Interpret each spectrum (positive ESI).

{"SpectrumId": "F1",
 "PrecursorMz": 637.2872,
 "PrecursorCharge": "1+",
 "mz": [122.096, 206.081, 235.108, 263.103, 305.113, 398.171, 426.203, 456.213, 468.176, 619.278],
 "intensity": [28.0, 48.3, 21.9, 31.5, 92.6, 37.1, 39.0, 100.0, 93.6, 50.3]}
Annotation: C33H41N4O9+; most likely C33H40N4O9 as [M+H]+. No structure assigned. A better scan would help confirm this. It comes off at 5.5 min.
Peak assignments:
m/z 122.096 C8H12N+
m/z 206.081 C11H12NO3+
m/z 235.108 C12H15N2O3+
m/z 263.103 C13H15N2O4+
m/z 305.113 C15H17N2O5+
m/z 398.171 C21H24N3O5+
m/z 426.203 C23H28N3O5+
m/z 456.213 C24H30N3O6+
m/z 468.176 C24H26N3O7+
m/z 619.278 C33H39N4O8+ (loss of H2O)

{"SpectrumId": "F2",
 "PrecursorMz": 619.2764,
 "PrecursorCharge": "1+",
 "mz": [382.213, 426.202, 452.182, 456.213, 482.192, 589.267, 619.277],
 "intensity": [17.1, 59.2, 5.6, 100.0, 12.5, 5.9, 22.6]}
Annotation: C33H39N4O8+; most likely C33H38N4O8 as [M+H]+. No structure assigned. A better scan would help confirm this. It comes off at 5.5 min.
Peak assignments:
m/z 382.213 C22H28N3O3+
m/z 426.202 C23H28N3O5+
m/z 452.182 C24H26N3O6+
m/z 456.213 C24H30N3O6+
m/z 482.192 C25H28N3O7+
m/z 589.267 C32H37N4O7+ (loss of CH2O)
m/z 619.277 C33H39N4O8+ precursor

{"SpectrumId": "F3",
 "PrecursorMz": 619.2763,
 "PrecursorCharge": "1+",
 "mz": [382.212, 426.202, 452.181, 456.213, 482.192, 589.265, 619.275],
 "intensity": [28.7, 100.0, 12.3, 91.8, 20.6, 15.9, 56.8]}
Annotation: Best ion formula, uncertain: C33H39N4O8+. A better scan would help confirm this. It comes off at 5.4 min.
Peak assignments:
m/z 382.212 C22H28N3O3+
m/z 426.202 C23H28N3O5+
m/z 452.181 C24H26N3O6+
m/z 456.213 C24H30N3O6+
m/z 482.192 C25H28N3O7+
m/z 589.265 C32H37N4O7+ (loss of CH2O)
m/z 619.275 C33H39N4O8+ precursor

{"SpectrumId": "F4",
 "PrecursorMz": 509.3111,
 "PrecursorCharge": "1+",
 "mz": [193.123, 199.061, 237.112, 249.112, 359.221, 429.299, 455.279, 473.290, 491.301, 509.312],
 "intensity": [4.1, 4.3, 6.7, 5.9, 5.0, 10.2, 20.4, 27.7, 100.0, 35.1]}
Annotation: Best ion formula, uncertain: C28H45O8+. A better scan would help confirm this. It comes off at 5.5 min.
Peak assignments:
m/z 193.123 C12H17O2+
m/z 237.112 C13H17O4+
m/z 249.112 C14H17O4+
m/z 359.221 C22H31O4+
m/z 429.299 C27H41O4+ (loss of CH4O4)
m/z 455.279 C28H39O5+ (loss of 3 H2O)
m/z 473.290 C28H41O6+ (loss of 2 H2O)
m/z 491.301 C28H43O7+ (loss of H2O)
m/z 509.312 C28H45O8+ precursor

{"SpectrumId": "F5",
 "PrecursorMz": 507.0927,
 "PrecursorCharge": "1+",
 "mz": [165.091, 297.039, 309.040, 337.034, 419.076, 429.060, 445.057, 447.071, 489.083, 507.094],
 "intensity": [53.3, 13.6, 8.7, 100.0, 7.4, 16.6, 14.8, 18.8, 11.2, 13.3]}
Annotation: C26H19O11+; most likely C26H18O11 as [M+H]+. No structure assigned. It comes off at 5.4 min.
Peak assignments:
m/z 297.039 C16H9O6+
m/z 309.040 C17H9O6+
m/z 419.076 C23H15O8+ (loss of C3H4O3)
m/z 429.060 C24H13O8+ (loss of C2H6O3)
m/z 445.057 C24H13O9+ (loss of C2H6O2)
m/z 447.071 C24H15O9+ (loss of C2H4O2)
m/z 489.083 C26H17O10+ (loss of H2O)
m/z 507.094 C26H19O11+ precursor

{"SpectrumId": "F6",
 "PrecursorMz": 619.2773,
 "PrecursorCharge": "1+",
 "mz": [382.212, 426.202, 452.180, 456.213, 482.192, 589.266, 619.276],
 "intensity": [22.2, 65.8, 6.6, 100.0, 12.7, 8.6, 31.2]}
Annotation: Best ion formula, uncertain: C33H39N4O8+. A better scan would help confirm this. It comes off at 5.5 min.
Peak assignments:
m/z 382.212 C22H28N3O3+
m/z 426.202 C23H28N3O5+
m/z 452.180 C24H26N3O6+
m/z 456.213 C24H30N3O6+
m/z 482.192 C25H28N3O7+
m/z 589.266 C32H37N4O7+ (loss of CH2O)
m/z 619.276 C33H39N4O8+ precursor

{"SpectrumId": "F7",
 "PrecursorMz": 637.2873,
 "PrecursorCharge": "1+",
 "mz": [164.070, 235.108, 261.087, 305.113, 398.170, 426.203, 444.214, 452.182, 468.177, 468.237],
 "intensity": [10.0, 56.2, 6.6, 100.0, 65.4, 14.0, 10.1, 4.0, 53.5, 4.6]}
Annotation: Best ion formula, uncertain: C33H41N4O9+. This ion alone may not settle the call. It comes off at 5.6 min.
Peak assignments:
m/z 164.070 C9H10NO2+
m/z 235.108 C12H15N2O3+
m/z 261.087 C13H13N2O4+
m/z 305.113 C15H17N2O5+
m/z 398.170 C21H24N3O5+
m/z 426.203 C23H28N3O5+
m/z 444.214 C23H30N3O6+
m/z 468.177 C24H26N3O7+

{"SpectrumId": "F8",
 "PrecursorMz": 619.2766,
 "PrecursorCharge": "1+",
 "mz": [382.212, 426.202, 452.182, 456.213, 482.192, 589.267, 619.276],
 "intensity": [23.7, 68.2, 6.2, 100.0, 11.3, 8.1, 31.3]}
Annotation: Best ion formula, uncertain: C33H39N4O8+. A better scan would help confirm this. It comes off at 5.5 min.
Peak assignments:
m/z 382.212 C22H28N3O3+
m/z 426.202 C23H28N3O5+
m/z 452.182 C24H26N3O6+
m/z 456.213 C24H30N3O6+
m/z 482.192 C25H28N3O7+
m/z 589.267 C32H37N4O7+ (loss of CH2O)
m/z 619.276 C33H39N4O8+ precursor

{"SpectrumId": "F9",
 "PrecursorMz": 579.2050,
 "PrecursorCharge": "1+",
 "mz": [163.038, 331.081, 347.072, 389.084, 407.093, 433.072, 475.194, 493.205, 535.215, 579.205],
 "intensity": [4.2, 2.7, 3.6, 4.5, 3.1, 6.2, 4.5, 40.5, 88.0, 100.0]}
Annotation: C26H36NaO13+; most likely C26H36O13 as [M+Na]+. No structure assigned. It comes off at 5.4 min.
Peak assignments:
m/z 163.038 C9H7O3+
m/z 389.084 C17H18NaO9+
m/z 433.072 C18H18NaO11+
m/z 475.194 C23H32NaO9+
m/z 493.205 C23H34NaO10+ (loss of C3H2O3)
m/z 535.215 C25H36NaO11+ (loss of CO2)
m/z 579.205 C26H36NaO13+ precursor

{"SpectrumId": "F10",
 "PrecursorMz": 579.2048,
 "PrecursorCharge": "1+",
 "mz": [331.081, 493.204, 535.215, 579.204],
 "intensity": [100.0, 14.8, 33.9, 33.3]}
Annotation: C26H36NaO13+; most likely C26H36O13 as [M+Na]+. No structure assigned. It comes off at 5.4 min.
Peak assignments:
m/z 331.081 C17H15O7+
m/z 493.204 C23H34NaO10+ (loss of C3H2O3)
m/z 535.215 C25H36NaO11+ (loss of CO2)
m/z 579.204 C26H36NaO13+ precursor

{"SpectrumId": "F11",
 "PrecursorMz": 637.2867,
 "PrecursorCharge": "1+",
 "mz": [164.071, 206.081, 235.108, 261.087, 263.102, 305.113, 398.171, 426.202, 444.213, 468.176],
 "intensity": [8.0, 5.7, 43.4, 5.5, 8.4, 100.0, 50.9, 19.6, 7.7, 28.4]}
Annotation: C33H41N4O9+; most likely C33H40N4O9 as [M+H]+. No structure assigned. A better scan would help confirm this. It comes off at 5.4 min.
Peak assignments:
m/z 164.071 C9H10NO2+
m/z 206.081 C11H12NO3+
m/z 235.108 C12H15N2O3+
m/z 261.087 C13H13N2O4+
m/z 263.102 C13H15N2O4+
m/z 305.113 C15H17N2O5+
m/z 398.171 C21H24N3O5+
m/z 426.202 C23H28N3O5+
m/z 444.213 C23H30N3O6+
m/z 468.176 C24H26N3O7+

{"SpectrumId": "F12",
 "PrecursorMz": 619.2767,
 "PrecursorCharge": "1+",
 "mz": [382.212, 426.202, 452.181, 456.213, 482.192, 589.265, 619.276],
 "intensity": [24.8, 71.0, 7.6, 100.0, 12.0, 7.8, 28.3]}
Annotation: Best ion formula, uncertain: C33H39N4O8+. A better scan would help confirm this. It comes off at 5.4 min.
Peak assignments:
m/z 382.212 C22H28N3O3+
m/z 426.202 C23H28N3O5+
m/z 452.181 C24H26N3O6+
m/z 456.213 C24H30N3O6+
m/z 482.192 C25H28N3O7+
m/z 589.265 C32H37N4O7+ (loss of CH2O)
m/z 619.276 C33H39N4O8+ precursor

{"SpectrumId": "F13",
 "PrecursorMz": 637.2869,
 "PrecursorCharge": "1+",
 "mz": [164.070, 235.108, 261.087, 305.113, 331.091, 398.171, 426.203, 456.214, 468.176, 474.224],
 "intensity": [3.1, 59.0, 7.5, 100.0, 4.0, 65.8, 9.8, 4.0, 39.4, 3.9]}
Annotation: C33H41N4O9+; most likely C33H40N4O9 as [M+H]+. No structure assigned. Class: Tetrapyrroles and derivatives. A better scan would help confirm this. It comes off at 5.4 min.
Peak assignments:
m/z 235.108 C12H15N2O3+
m/z 261.087 C13H13N2O4+
m/z 305.113 C15H17N2O5+
m/z 398.171 C21H24N3O5+
m/z 426.203 C23H28N3O5+
m/z 468.176 C24H26N3O7+

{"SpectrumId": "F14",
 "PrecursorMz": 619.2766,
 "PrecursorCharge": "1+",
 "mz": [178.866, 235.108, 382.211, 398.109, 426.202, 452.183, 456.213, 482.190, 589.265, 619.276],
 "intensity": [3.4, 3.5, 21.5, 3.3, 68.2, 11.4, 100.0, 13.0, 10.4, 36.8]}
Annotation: Best ion formula, uncertain: C33H39N4O8+. A better scan would help confirm this. It comes off at 5.5 min.
Peak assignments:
m/z 382.211 C22H28N3O3+
m/z 426.202 C23H28N3O5+
m/z 452.183 C24H26N3O6+
m/z 456.213 C24H30N3O6+
m/z 482.190 C25H28N3O7+
m/z 589.265 C32H37N4O7+ (loss of CH2O)
m/z 619.276 C33H39N4O8+ precursor

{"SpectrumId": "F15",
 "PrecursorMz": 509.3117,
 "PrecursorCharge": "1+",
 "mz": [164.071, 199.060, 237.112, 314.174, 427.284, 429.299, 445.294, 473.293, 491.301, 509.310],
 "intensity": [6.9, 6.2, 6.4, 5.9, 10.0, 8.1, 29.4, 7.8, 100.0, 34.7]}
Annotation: Best ion formula, uncertain: C28H45O8+. It comes off at 5.6 min.
Peak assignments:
m/z 199.060 C9H11O5+
m/z 237.112 C13H17O4+
m/z 427.284 C27H39O4+ (loss of CH6O4)
m/z 429.299 C27H41O4+ (loss of CH4O4)
m/z 445.294 C27H41O5+ (loss of CH2O2 + H2O)
m/z 491.301 C28H43O7+ (loss of H2O)
m/z 509.310 C28H45O8+ precursor

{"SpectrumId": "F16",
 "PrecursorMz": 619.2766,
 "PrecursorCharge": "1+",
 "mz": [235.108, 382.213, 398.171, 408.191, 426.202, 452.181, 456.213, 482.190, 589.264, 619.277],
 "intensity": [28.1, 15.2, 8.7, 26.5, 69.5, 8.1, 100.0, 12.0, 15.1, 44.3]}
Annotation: C33H39N4O8+; most likely C33H38N4O8 as [M+H]+. No structure assigned. A better scan would help confirm this. It comes off at 5.6 min.
Peak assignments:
m/z 235.108 C12H15N2O3+
m/z 382.213 C22H28N3O3+
m/z 398.171 C21H24N3O5+
m/z 408.191 C23H26N3O4+
m/z 426.202 C23H28N3O5+
m/z 452.181 C24H26N3O6+
m/z 456.213 C24H30N3O6+
m/z 482.190 C25H28N3O7+
m/z 589.264 C32H37N4O7+ (loss of CH2O)
m/z 619.277 C33H39N4O8+ precursor

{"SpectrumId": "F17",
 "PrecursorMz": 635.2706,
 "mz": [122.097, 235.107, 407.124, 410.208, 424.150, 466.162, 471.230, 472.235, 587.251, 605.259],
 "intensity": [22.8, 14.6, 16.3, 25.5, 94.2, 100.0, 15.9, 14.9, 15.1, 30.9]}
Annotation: Best ion formula, uncertain: C30H44NaO13+. A better scan would help confirm this. It comes off at 5.5 min.

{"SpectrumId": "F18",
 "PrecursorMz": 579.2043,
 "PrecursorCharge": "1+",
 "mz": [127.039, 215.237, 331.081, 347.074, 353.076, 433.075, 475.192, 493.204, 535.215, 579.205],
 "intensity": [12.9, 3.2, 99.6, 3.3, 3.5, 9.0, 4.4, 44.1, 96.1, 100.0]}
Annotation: C26H36NaO13+; most likely C26H36O13 as [M+Na]+. No structure assigned. It comes off at 5.5 min.
Peak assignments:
m/z 127.039 C6H7O3+
m/z 331.081 C17H15O7+
m/z 433.075 C18H18NaO11+
m/z 475.192 C23H32NaO9+
m/z 493.204 C23H34NaO10+ (loss of C3H2O3)
m/z 535.215 C25H36NaO11+ (loss of CO2)
m/z 579.205 C26H36NaO13+ precursor

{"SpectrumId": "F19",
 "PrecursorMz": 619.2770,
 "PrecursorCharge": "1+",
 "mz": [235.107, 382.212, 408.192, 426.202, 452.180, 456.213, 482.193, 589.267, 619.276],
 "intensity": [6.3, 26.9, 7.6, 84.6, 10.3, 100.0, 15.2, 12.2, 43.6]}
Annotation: Best ion formula, uncertain: C33H39N4O8+. A better scan would help confirm this. It comes off at 5.6 min.
Peak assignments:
m/z 235.107 C12H15N2O3+
m/z 382.212 C22H28N3O3+
m/z 408.192 C23H26N3O4+
m/z 426.202 C23H28N3O5+
m/z 452.180 C24H26N3O6+
m/z 456.213 C24H30N3O6+
m/z 482.193 C25H28N3O7+
m/z 589.267 C32H37N4O7+ (loss of CH2O)
m/z 619.276 C33H39N4O8+ precursor

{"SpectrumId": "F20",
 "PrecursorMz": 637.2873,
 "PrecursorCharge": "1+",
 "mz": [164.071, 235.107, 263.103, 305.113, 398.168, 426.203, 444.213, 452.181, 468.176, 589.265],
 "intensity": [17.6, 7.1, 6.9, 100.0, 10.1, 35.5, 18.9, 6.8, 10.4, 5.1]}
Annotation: Best ion formula, uncertain: C33H41N4O9+. This ion alone may not settle the call. It comes off at 5.6 min.
Peak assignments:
m/z 164.071 C9H10NO2+
m/z 235.107 C12H15N2O3+
m/z 263.103 C13H15N2O4+
m/z 305.113 C15H17N2O5+
m/z 426.203 C23H28N3O5+
m/z 444.213 C23H30N3O6+
m/z 452.181 C24H26N3O6+
m/z 468.176 C24H26N3O7+
m/z 589.265 C32H37N4O7+ (loss of CH4O2)

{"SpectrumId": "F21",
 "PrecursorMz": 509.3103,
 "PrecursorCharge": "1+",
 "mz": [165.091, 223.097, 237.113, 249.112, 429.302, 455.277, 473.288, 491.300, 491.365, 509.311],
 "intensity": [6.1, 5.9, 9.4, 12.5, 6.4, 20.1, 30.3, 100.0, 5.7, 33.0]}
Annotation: Best ion formula, uncertain: C28H45O8+. A better scan would help confirm this. It comes off at 5.5 min.
Peak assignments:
m/z 165.091 C10H13O2+
m/z 223.097 C12H15O4+
m/z 237.113 C13H17O4+
m/z 249.112 C14H17O4+
m/z 429.302 C27H41O4+ (loss of CH4O4)
m/z 455.277 C28H39O5+ (loss of 3 H2O)
m/z 473.288 C28H41O6+ (loss of 2 H2O)
m/z 491.300 C28H43O7+ (loss of H2O)
m/z 509.311 C28H45O8+ precursor

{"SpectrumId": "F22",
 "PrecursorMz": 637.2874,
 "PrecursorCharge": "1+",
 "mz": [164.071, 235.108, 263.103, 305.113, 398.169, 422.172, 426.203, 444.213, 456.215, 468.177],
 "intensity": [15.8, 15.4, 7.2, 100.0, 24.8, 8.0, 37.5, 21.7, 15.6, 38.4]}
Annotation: Formula candidates: C33H41N4O9+ 0.15. It comes off at 5.5 min.

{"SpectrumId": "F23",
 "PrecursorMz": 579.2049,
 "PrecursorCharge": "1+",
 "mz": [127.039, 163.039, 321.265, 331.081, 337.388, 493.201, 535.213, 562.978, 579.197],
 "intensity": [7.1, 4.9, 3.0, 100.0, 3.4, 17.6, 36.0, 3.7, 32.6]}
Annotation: C26H36NaO13+; most likely C26H36O13 as [M+Na]+. No structure assigned. It comes off at 5.4 min.
Peak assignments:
m/z 127.039 C6H7O3+
m/z 163.039 C9H7O3+
m/z 331.081 C17H15O7+
m/z 535.213 C25H36NaO11+ (loss of CO2)

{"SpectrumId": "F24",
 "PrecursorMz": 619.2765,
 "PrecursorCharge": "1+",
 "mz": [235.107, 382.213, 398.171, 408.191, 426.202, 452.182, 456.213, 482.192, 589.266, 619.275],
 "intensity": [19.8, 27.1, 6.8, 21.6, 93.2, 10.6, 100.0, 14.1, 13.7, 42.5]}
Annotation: Best ion formula, uncertain: C33H39N4O8+. A better scan would help confirm this. It comes off at 5.6 min.
Peak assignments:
m/z 235.107 C12H15N2O3+
m/z 382.213 C22H28N3O3+
m/z 398.171 C21H24N3O5+
m/z 408.191 C23H26N3O4+
m/z 426.202 C23H28N3O5+
m/z 452.182 C24H26N3O6+
m/z 456.213 C24H30N3O6+
m/z 482.192 C25H28N3O7+
m/z 589.266 C32H37N4O7+ (loss of CH2O)
m/z 619.275 C33H39N4O8+ precursor

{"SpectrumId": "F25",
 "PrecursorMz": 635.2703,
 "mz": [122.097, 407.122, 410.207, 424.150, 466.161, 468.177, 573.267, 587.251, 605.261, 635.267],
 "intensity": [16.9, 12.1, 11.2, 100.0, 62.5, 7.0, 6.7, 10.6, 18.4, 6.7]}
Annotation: Best ion formula, uncertain: C30H44NaO13+. A better scan would help confirm this. It comes off at 5.5 min.

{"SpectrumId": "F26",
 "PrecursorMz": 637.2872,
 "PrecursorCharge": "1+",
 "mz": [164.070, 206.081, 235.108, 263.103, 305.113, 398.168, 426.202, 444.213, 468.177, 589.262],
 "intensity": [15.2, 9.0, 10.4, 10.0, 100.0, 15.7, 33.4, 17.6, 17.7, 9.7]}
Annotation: C33H41N4O9+; most likely C33H40N4O9 as [M+H]+. No structure assigned. A better scan would help confirm this. It comes off at 5.4 min.
Peak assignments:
m/z 164.070 C9H10NO2+
m/z 206.081 C11H12NO3+
m/z 235.108 C12H15N2O3+
m/z 263.103 C13H15N2O4+
m/z 305.113 C15H17N2O5+
m/z 426.202 C23H28N3O5+
m/z 444.213 C23H30N3O6+
m/z 468.177 C24H26N3O7+

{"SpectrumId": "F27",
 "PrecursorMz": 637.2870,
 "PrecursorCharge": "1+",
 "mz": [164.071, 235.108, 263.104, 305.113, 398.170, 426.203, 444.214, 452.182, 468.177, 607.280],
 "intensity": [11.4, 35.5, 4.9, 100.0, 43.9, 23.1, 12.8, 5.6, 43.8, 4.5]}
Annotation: Best ion formula, uncertain: C33H41N4O9+. This ion alone may not settle the call. It comes off at 5.6 min.
Peak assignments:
m/z 164.071 C9H10NO2+
m/z 235.108 C12H15N2O3+
m/z 263.104 C13H15N2O4+
m/z 305.113 C15H17N2O5+
m/z 398.170 C21H24N3O5+
m/z 426.203 C23H28N3O5+
m/z 452.182 C24H26N3O6+
m/z 468.177 C24H26N3O7+

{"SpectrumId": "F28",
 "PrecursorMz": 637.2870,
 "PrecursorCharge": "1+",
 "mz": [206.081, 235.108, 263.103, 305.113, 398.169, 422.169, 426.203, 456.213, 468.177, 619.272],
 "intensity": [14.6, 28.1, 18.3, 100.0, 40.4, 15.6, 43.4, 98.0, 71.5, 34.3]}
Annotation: Best ion formula, uncertain: C30H46NaO13+. A better scan would help confirm this. It comes off at 5.5 min.

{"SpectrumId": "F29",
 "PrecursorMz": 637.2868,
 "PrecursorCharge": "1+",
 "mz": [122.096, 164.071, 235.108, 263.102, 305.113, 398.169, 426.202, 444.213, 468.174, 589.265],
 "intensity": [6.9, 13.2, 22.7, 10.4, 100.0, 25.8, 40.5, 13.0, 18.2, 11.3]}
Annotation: C33H41N4O9+; most likely C33H40N4O9 as [M+H]+. No structure assigned. Class: Tetrapyrroles and derivatives. A better scan would help confirm this. It comes off at 5.5 min.
Peak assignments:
m/z 122.096 C8H12N+
m/z 164.071 C9H10NO2+
m/z 235.108 C12H15N2O3+
m/z 263.102 C13H15N2O4+
m/z 305.113 C15H17N2O5+
m/z 398.169 C18H26N2O8+•
m/z 426.202 C23H28N3O5+
m/z 444.213 C23H30N3O6+
m/z 468.174 C24H26N3O7+
m/z 589.265 C32H37N4O7+ (loss of CH4O2)

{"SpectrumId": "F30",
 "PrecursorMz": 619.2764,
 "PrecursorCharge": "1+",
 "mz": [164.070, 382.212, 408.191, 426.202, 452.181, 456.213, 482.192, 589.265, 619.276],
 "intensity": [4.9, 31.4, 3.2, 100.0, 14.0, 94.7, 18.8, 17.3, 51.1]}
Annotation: Best ion formula, uncertain: C33H39N4O8+. A better scan would help confirm this. It comes off at 5.4 min.
Peak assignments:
m/z 164.070 C9H10NO2+
m/z 382.212 C22H28N3O3+
m/z 426.202 C23H28N3O5+
m/z 452.181 C24H26N3O6+
m/z 456.213 C24H30N3O6+
m/z 482.192 C25H28N3O7+
m/z 589.265 C32H37N4O7+ (loss of CH2O)
m/z 619.276 C33H39N4O8+ precursor

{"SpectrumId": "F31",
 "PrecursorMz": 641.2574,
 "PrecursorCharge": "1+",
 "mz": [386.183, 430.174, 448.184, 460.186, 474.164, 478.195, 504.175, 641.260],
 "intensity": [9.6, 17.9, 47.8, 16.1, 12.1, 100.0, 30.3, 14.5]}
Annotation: Best ion formula, uncertain: C33H38N4NaO8+. This ion alone may not settle the call. It comes off at 5.5 min.
Peak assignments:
m/z 430.174 C23H25N3NaO4+
m/z 448.184 C23H27N3NaO5+
m/z 478.195 C24H29N3NaO6+
m/z 641.260 C33H38N4NaO8+ precursor

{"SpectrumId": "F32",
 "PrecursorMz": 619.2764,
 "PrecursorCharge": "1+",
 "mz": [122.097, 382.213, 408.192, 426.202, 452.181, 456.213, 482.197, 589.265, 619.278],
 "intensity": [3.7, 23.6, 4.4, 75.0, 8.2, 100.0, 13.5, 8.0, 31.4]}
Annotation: Best ion formula, uncertain: C33H39N4O8+. A better scan would help confirm this. It comes off at 5.4 min.
Peak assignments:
m/z 382.213 C22H28N3O3+
m/z 408.192 C23H26N3O4+
m/z 426.202 C23H28N3O5+
m/z 452.181 C24H26N3O6+
m/z 456.213 C24H30N3O6+
m/z 482.197 C30H28NO5+
m/z 589.265 C32H37N4O7+ (loss of CH2O)
m/z 619.278 C33H39N4O8+ precursor

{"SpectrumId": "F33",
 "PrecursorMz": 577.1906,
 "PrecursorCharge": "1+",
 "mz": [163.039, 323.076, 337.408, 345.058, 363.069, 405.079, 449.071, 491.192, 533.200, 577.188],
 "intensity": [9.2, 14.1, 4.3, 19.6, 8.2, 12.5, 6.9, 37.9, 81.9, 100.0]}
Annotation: C26H34NaO13+; most likely C26H34O13 as [M+Na]+. No structure assigned. It comes off at 5.6 min.
Peak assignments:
m/z 163.039 C9H7O3+
m/z 323.076 C15H15O8+
m/z 345.058 C15H14NaO8+
m/z 405.079 C17H18NaO10+
m/z 449.071 C18H18NaO12+
m/z 491.192 C25H31O10+ (loss of CH3NaO3)
m/z 533.200 C25H34NaO11+ (loss of CO2)
m/z 577.188 C26H34NaO13+ precursor

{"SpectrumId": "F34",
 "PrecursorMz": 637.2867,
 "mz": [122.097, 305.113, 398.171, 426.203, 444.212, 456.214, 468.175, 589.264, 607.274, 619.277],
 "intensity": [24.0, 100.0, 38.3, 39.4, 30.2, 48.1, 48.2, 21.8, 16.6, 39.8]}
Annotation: C33H41N4O9+; most likely C33H40N4O9 as [M+H]+. No structure assigned. A better scan would help confirm this. It comes off at 5.5 min.
Peak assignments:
m/z 122.097 C8H12N+
m/z 305.113 C15H17N2O5+
m/z 398.171 C21H24N3O5+
m/z 426.203 C23H28N3O5+
m/z 444.212 C23H30N3O6+
m/z 456.214 C24H30N3O6+
m/z 468.175 C24H26N3O7+
m/z 589.264 C32H37N4O7+ (loss of CH4O2)
m/z 607.274 C32H39N4O8+ (loss of CH2O)
m/z 619.277 C33H39N4O8+ (loss of H2O)

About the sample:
Sample origin: Neoblechnum brasiliense
Instrument: Orbitrap Fusion
Setting: botanical garden, adult live plants
Material: leaf
Title: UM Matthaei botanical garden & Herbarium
Tags: Plant peptides
Accession: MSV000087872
